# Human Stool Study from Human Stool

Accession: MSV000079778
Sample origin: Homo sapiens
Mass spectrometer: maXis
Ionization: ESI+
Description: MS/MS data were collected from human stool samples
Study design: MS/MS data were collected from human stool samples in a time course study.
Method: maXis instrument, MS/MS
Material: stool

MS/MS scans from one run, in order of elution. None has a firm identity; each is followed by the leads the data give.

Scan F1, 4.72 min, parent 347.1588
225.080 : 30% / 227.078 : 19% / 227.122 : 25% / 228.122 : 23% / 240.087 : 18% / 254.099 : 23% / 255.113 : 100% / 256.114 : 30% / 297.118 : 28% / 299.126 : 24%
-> Best ion formula, uncertain: C18H23N2O5+. The call may need more than this one scan.
Assigned peaks: 255.113 = C15H15N2O2+ (C3H8O3 lost); 240.087 = C11H14NO5+; 228.122 = C11H18NO4+

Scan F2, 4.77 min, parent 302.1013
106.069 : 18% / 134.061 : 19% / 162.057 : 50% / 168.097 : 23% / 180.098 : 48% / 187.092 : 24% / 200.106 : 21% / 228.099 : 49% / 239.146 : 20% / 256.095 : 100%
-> Best ion formula, uncertain: C16H16NO5+. This scan alone may not settle the call.

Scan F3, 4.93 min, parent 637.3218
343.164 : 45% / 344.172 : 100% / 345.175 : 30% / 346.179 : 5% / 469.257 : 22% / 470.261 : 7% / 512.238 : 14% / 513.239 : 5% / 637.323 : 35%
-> Ranked ion formulas (unconfirmed): C34H45N4O8+ (95% of fragment height). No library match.
